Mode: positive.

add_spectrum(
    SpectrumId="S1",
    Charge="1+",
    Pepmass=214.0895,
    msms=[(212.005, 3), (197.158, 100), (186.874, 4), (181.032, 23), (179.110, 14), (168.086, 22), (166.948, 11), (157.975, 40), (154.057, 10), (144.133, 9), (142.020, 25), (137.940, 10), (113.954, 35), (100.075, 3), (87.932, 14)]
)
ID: Best ion formula, uncertain: C10H16NO2S+. A better scan would help confirm this. Much of the strong signal is not assigned to this ion. Retention 0.2 min.

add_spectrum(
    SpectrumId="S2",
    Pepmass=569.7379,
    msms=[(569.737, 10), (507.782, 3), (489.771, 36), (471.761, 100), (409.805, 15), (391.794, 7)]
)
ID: Reads as inorganic or metal-containing ion. Estimated probability 0.80. Retention 0.2 min.

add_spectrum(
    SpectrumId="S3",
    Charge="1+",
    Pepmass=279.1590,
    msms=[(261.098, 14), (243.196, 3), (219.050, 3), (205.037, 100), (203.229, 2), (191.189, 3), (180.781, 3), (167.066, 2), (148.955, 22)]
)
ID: The ion is C16H23O4+. A better scan would help confirm this. Much of the strong signal is not assigned to this ion. Retention 0.3 min.

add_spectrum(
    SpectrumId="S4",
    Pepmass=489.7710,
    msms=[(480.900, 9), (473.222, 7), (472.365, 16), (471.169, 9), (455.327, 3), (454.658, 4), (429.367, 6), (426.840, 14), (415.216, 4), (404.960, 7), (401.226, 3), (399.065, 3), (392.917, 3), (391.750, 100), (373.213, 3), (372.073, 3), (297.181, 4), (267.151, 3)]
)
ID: Reads as inorganic or metal-containing ion. A better scan would help confirm this. Estimated probability 0.78. Retention 0.5 min.

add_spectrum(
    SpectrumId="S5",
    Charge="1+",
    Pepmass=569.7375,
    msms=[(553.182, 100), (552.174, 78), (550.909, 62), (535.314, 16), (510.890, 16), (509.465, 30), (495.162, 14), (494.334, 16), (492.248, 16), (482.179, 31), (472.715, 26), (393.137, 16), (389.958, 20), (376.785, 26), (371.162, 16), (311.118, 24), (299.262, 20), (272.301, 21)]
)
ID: Reads as inorganic or metal-containing ion. A better scan would help confirm this. Estimated probability 0.77. Retention 0.6 min.

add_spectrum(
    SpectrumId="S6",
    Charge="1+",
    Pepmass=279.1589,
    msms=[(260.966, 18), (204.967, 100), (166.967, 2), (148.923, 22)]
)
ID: Best ion formula, uncertain: C16H23O4+. A better scan would help confirm this. Much of the strong signal is not assigned to this ion. Retention 0.9 min.

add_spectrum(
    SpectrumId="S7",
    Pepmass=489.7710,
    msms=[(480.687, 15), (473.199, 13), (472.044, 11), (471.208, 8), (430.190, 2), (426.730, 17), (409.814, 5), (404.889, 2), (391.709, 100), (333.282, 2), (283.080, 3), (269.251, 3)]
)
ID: Reads as inorganic or metal-containing ion. A better scan would help confirm this. Estimated probability 0.78. Retention 0.9 min.

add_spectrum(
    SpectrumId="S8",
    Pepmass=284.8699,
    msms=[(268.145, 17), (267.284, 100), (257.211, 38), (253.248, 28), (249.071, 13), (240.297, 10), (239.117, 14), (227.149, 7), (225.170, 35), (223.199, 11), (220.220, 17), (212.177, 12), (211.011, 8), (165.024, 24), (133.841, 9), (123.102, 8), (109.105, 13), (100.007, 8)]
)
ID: Reads as inorganic or metal-containing ion. A better scan would help confirm this. Estimated probability 0.78. Retention 1.0 min.

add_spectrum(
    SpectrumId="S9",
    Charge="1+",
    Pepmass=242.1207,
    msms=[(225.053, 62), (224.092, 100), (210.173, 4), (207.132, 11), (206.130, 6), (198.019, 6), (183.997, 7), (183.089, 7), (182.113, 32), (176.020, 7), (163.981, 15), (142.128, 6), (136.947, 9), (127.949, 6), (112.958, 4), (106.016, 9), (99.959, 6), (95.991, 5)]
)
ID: Best ion formula, uncertain: C12H20NO2S+. A better scan would help confirm this. Much of the strong signal is not assigned to this ion. Retention 1.0 min.

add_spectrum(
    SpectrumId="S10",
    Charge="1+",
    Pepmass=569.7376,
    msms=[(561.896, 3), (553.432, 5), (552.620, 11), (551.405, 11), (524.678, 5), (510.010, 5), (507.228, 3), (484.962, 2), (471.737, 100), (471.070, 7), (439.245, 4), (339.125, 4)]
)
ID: Reads as inorganic or metal-containing ion. A better scan would help confirm this. Estimated probability 0.78. Retention 1.2 min.

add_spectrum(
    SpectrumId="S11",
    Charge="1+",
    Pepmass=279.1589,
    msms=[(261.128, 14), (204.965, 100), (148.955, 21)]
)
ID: Best ion formula, uncertain: C16H23O4+. A better scan would help confirm this. Much of the strong signal is not assigned to this ion. Retention 1.3 min.

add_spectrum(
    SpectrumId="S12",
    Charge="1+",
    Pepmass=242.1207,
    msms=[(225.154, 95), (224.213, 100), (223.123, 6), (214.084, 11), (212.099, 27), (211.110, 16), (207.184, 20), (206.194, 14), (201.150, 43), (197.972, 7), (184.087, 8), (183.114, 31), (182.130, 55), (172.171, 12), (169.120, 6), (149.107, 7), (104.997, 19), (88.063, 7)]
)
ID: Best ion formula, uncertain: C12H20NO2S+. A better scan would help confirm this. Much of the strong signal is not assigned to this ion. Retention 1.4 min.

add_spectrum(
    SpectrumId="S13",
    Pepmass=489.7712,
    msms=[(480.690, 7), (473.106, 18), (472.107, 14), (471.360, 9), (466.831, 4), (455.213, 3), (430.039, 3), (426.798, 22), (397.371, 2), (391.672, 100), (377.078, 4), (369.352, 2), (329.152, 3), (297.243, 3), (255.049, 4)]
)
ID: Reads as inorganic or metal-containing ion. A better scan would help confirm this. Estimated probability 0.78. Retention 1.5 min.

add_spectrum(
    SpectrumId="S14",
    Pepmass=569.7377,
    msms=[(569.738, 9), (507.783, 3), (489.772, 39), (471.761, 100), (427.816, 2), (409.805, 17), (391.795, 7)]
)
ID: Reads as inorganic or metal-containing ion. Estimated probability 0.80. Retention 1.6 min.

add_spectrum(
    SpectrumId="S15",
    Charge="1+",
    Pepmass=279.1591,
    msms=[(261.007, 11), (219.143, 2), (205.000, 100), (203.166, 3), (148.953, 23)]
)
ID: Best ion formula, uncertain: C16H23O4+. A better scan would help confirm this. Much of the strong signal is not assigned to this ion. Retention 1.9 min.

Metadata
Species: Homo sapiens
Mass spectrometer: LTQ Velos ETD
Sample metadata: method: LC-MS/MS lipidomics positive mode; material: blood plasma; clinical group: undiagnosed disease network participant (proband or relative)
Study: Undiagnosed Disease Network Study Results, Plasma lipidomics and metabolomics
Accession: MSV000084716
